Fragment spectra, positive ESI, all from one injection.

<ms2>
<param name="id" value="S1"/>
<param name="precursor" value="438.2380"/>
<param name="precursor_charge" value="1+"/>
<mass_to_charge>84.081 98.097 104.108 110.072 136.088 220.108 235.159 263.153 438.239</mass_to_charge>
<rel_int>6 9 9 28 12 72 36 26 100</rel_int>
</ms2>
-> Precursor loses C8H13NO5 to 235.159. Low-mass fragments fit 98.097 C6H12N+, 84.081 C5H10N+. Retention time: 125 s.

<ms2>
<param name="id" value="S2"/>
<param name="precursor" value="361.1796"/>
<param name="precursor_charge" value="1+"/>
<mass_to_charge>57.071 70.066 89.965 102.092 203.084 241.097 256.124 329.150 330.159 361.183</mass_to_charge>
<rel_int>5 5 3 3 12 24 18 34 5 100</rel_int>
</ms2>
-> Low-mass fragments fit 102.092 C5H12NO+, 70.066 C4H8N+, 57.071 C4H9+. Commonly read as 70.066 (proline immonium), though other structures fit. Retention time: 120 s.

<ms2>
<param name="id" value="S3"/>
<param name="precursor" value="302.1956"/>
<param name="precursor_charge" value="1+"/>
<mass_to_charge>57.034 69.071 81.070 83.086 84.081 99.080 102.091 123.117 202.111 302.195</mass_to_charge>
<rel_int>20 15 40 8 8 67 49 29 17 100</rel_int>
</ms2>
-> C15H28NO5+; most likely C15H27NO5 as [M+H]+. No structure assigned. Retention time: 131 s.
Peak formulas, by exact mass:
  302.195 C15H28NO5+ (precursor)
  123.117 C9H15+
  102.091 C5H12NO+
  99.080 C6H11O+
  84.081 C5H10N+
  83.086 C6H11+
  81.070 C6H9+
  69.071 C5H9+
  57.034 C3H5O+

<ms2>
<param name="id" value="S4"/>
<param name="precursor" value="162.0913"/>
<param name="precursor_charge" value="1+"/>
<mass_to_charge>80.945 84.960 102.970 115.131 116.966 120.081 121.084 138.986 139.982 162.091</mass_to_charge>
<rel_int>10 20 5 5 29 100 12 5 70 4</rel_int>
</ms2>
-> Tentative composition C10H12NO+. Much of the strong signal is not assigned to this ion. Retention time: 93 s.

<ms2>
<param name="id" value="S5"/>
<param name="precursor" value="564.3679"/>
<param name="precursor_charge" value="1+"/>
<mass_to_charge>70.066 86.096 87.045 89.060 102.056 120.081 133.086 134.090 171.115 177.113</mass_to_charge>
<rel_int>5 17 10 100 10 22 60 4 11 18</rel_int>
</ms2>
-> Low-mass fragments fit 133.086 C6H13O3+, 120.081 C8H10N+, 102.056 C4H8NO2+, 89.060 C4H9O2+, 87.045 C4H7O2+, 86.096 C5H12N+. Commonly read as 133.086 (polyethylene glycol unit), 120.081 (phenylalanine immonium), 89.060 (polyethylene glycol unit), though other structures fit. Retention time: 145 s.

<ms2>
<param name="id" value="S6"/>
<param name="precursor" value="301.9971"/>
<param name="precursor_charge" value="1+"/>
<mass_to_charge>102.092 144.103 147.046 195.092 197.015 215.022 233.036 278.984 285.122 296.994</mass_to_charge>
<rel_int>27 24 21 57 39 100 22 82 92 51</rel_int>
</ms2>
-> Unassigned. Retention time: 97 s.

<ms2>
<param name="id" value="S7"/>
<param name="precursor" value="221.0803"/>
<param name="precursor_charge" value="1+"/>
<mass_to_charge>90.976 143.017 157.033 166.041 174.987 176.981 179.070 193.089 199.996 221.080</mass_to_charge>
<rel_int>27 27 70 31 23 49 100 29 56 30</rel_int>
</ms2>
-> The ion is C12H13O4+. Another ion of the same compound would help confirm this. Much of the strong signal is not assigned to this ion. Retention time: 147 s.

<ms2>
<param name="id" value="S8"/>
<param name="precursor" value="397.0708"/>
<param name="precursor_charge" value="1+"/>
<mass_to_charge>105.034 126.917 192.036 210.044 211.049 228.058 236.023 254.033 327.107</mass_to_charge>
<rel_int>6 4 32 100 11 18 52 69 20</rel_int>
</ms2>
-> Formula candidates: C16H17N2O8S+ (score 0.11, explains 87%). Retention time: 83 s.

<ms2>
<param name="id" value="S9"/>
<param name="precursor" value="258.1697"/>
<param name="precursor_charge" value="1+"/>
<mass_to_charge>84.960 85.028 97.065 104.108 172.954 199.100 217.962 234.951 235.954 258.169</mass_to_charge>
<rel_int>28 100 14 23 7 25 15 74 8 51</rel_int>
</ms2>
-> Tentatively the lipid CAR 6:1 (C13H23NO4, [M+H]+). Retention time: 98 s.

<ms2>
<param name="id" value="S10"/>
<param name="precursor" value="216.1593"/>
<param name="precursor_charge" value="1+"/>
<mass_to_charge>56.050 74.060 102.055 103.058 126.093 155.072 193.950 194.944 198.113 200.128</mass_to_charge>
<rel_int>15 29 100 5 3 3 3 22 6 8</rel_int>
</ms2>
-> C11H22NO3+; most likely C11H21NO3 as [M+H]+. No structure assigned. Likely class: Carboxylic acids and derivatives. Retention time: 120 s.
Peak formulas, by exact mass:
  200.128 C10H18NO3+ loss of CH4
  102.055 C4H8NO2+
  74.060 C3H8NO+
  56.050 C3H6N+
Ranked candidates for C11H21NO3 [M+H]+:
  CCC=CCCCNC(C(=O)O)C(C)O 21%
  none of these 79%

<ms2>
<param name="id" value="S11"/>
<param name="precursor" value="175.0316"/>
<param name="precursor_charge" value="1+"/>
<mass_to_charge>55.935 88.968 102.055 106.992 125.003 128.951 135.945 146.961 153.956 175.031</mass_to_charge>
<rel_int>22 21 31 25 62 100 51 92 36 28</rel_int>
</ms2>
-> Low-mass fragments fit 102.055 C4H8NO2+. Retention time: 85 s.

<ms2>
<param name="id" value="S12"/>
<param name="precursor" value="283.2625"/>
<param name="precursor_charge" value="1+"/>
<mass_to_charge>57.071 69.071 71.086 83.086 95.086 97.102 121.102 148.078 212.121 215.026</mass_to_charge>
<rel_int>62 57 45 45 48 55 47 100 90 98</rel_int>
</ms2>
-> Low-mass fragments fit 95.086 C7H11+, 83.086 C6H11+, 71.086 C5H11+, 69.071 C5H9+, 57.071 C4H9+. Retention time: 95 s.

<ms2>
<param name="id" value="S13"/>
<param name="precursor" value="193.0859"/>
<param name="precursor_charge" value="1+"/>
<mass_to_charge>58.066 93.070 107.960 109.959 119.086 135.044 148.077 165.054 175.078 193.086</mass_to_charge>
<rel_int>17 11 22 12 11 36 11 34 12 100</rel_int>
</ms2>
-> The ion is C11H13O3+. Possibly formed in the source. Retention time: 145 s.

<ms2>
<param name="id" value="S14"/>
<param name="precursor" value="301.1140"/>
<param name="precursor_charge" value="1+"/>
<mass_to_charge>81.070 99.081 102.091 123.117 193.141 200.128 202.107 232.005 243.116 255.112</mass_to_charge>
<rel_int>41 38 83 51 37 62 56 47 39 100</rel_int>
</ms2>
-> Low-mass fragments fit 123.117 C9H15+, 99.081 C6H11O+, 81.070 C6H9+. Retention time: 135 s.

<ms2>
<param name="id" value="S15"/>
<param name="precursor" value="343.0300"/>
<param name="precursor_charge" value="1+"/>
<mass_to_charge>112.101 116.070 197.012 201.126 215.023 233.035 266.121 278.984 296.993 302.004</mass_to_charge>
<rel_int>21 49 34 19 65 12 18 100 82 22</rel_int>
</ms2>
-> Low-mass fragments fit 116.070 C5H10NO2+. Retention time: 97 s.

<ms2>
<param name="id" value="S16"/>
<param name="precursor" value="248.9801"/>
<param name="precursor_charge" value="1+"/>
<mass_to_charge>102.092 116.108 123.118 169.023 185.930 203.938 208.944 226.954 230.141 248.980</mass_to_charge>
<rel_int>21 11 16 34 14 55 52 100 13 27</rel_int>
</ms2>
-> Likely inorganic or metal-containing ion. Retention time: 97 s.

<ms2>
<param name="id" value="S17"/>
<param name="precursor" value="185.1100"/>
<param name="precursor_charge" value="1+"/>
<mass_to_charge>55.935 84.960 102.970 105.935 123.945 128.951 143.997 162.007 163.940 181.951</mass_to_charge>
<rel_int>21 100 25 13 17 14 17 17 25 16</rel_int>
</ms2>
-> Not annotated. Retention time: 142 s.

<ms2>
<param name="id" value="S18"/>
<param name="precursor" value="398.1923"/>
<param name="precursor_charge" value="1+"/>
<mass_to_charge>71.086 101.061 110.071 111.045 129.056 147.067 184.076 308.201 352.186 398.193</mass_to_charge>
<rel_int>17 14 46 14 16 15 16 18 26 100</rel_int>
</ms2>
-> Tentative composition C16H33NO8P+. A better scan would help confirm this. Retention time: 89 s.

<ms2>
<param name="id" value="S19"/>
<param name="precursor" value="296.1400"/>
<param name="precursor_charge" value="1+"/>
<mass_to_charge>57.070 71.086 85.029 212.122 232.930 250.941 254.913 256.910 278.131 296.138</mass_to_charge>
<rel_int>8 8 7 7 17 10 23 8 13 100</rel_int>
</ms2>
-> Low-mass fragments fit 85.029 C4H5O2+, 71.086 C5H11+, 57.070 C4H9+. Retention time: 113 s.

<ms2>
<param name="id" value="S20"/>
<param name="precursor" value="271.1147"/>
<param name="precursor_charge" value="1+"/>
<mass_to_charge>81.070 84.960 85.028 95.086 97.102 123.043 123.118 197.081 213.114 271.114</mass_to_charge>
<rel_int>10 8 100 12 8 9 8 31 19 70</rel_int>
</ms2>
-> Low-mass fragments fit 97.102 C7H13+, 95.086 C7H11+, 85.028 C4H5O2+, 81.070 C6H9+. Retention time: 131 s.

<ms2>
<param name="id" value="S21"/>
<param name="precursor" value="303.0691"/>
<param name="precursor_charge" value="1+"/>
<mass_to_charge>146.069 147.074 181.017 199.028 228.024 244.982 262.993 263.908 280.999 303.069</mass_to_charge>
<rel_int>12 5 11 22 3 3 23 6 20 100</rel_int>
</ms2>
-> Unknown. Retention time: 115 s.

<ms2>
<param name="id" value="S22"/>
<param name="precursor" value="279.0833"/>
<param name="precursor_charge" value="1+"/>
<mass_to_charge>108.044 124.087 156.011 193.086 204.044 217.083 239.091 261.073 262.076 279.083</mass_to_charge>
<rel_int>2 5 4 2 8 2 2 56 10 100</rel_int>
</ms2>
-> Tentative composition C12H16NaO6+. Retention time: 145 s.
Peak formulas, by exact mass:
  279.083 C12H16NaO6+ (precursor)
  261.073 C12H14NaO5+ loss of H2O
  239.091 C12H15O5+ loss of HNaO

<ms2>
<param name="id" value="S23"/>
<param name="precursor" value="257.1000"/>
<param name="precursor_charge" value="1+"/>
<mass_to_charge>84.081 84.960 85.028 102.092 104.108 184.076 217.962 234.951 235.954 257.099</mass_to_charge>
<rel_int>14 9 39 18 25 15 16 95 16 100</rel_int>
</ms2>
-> Low-mass fragments fit 104.108 C5H14NO+, 85.028 C4H5O2+, 84.081 C5H10N+. Commonly read as 104.108 (choline), though other structures fit. Retention time: 105 s.

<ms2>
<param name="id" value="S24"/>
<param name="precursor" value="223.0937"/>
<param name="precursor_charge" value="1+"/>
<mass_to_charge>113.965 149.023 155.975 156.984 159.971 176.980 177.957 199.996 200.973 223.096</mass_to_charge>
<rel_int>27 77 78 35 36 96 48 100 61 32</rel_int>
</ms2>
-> Tentative composition C10H16NaO4+. This spectrum alone may not be enough to confirm it. Much of the strong signal is not assigned to this ion. Retention time: 103 s.

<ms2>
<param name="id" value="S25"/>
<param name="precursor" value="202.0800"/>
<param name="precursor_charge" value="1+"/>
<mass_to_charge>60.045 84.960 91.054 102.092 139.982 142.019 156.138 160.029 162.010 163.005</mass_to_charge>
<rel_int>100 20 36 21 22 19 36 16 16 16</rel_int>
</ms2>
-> Low-mass fragments fit 60.045 C2H6NO+. Retention time: 92 s.

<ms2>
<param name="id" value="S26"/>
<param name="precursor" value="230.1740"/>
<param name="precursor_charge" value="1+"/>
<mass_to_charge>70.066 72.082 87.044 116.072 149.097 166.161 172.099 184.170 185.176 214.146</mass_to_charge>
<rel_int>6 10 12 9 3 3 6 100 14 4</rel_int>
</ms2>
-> C12H24NO3+; most likely C12H23NO3 as [M+H]+. No structure assigned. Likely class: Carboxylic acids and derivatives. A better scan would help confirm this. Retention time: 129 s.
Peak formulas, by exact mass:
  184.170 C11H22NO+ loss of CH2O2
  87.044 C4H7O2+
  72.082 C4H10N+
  70.066 C4H8N+

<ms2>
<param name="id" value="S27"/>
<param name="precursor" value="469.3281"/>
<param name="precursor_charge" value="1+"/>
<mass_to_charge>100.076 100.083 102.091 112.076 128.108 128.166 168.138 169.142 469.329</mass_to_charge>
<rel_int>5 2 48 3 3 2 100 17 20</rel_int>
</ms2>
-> Low-mass fragments fit 100.076 C5H10NO+. Formula candidates: C25H45N2O6+ (score 0.21, explains 76%). Retention time: 105 s.

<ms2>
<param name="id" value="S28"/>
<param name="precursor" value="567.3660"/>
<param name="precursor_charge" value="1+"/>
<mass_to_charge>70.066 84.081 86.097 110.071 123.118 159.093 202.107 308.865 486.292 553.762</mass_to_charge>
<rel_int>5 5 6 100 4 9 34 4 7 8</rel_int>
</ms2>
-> Low-mass fragments fit 86.097 C5H12N+, 84.081 C5H10N+, 70.066 C4H8N+. Retention time: 126 s.

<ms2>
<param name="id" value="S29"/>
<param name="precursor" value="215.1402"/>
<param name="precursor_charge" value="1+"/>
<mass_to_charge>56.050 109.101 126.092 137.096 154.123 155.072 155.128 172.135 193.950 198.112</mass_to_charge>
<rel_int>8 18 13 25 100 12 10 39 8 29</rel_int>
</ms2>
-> Likely Dethiobiotin, CC1NC(=O)NC1CCCCCC(=O)O (C10H18N2O3, [M+H]+). Retention time: 125 s.
Peak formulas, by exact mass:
  198.112 C10H16NO3+ loss of NH3
  154.123 C9H16NO+ loss of CH3NO2
  137.096 C9H13O+ loss of CH6N2O2
  126.092 C7H12NO+ loss of C3H7NO2
  109.101 C8H13+
  56.050 C3H6N+
Ranked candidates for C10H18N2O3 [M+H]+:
  Dethiobiotin, CC1NC(=O)NC1CCCCCC(=O)O 75%
  none of these 25%

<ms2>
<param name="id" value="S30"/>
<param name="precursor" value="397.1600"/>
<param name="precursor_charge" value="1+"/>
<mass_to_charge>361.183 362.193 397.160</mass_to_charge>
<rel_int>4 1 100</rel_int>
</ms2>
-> Tentative composition C21H26NaO6+. Another ion of the same compound would help confirm this. Retention time: 137 s.

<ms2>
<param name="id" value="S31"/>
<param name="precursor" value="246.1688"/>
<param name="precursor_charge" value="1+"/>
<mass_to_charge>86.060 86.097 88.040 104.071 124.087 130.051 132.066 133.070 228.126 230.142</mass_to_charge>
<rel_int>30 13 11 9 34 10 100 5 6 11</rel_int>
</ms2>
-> Tentative composition C12H24NO4+. A better scan would help confirm this. Retention time: 119 s.

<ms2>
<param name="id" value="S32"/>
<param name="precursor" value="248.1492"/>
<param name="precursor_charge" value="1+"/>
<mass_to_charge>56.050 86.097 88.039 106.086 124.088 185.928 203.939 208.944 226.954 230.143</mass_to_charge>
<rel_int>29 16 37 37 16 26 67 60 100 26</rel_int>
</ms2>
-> Precursor loses C6H10O5 to 86.097. Low-mass fragments fit 106.086 C4H12NO2+, 88.039 C3H6NO2+, 86.097 C5H12N+, 56.050 C3H6N+. Commonly read as 86.097 (leucine or isoleucine immonium), though other structures fit. Retention time: 106 s.

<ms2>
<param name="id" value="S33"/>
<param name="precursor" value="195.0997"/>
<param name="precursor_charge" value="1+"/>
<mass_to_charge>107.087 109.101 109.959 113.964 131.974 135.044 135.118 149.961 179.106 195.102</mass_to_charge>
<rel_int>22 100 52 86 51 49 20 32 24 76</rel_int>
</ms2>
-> Low-mass fragments fit 109.101 C8H13+. Retention time: 154 s.

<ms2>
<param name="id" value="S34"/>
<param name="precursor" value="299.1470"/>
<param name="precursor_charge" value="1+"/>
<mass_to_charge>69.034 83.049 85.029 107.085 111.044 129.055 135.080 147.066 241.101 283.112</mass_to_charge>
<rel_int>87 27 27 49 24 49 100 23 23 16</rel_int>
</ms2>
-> Low-mass fragments fit 111.044 C6H7O2+, 107.085 C8H11+, 85.029 C4H5O2+, 69.034 C4H5O+. Formula candidates: C15H23O6+ (score 0.20, explains 69%). Retention time: 152 s.

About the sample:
Species: Homo sapiens
Instrument: Q Exactive
Preparation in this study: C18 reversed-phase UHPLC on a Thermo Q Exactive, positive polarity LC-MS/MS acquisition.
Material: blood plasma
Method: C18 RP-UHPLC, positive mode, Q Exactive
Title: ONR HumanStudy
Accession: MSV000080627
